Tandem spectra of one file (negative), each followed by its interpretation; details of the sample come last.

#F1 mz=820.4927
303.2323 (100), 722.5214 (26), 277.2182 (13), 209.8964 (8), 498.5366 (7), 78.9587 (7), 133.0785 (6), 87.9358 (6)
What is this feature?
A weak lead: PS 36:3, C42H76NO10P, [M+Cl]-. Confidence 0.55.
Fragment ions: 277.2182 C18H29O2-; 303.2323 C20H31O2-

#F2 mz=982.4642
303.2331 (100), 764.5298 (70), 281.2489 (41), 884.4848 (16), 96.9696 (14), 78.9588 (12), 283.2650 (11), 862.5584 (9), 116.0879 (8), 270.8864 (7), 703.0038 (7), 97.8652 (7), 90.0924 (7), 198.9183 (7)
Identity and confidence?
Losses from the precursor: H3PO4 to 884.4848.

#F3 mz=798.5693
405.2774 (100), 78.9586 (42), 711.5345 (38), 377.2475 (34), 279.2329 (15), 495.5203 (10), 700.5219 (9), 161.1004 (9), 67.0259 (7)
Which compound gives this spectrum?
A weak lead: PS O-38:3, C44H82NO9P, [M-H]-. Confidence 0.60.
Fragment ions: 78.9586 O3P-; 279.2329 C18H31O2-; 377.2475 C19H38O5P-; 405.2774 C21H42O5P-; 711.5345 C41H76O7P- loss of C3H5NO2

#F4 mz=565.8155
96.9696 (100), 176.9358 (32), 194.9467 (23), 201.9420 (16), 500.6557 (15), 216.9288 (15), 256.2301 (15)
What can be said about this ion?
Likely inorganic or metal-containing ion. Confidence 0.80.

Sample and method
Organism or sample type: Homo sapiens
Instrument: Thermo Q Exactive Orbitrap
Preparation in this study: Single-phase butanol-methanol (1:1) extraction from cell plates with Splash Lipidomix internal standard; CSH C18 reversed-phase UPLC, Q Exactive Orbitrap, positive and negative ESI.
Method: negative polarity, reversed-phase C18
Strain: LNCaP AI
Material: LNCaP AI cells
Extract: butanol-methanol (1:1)
This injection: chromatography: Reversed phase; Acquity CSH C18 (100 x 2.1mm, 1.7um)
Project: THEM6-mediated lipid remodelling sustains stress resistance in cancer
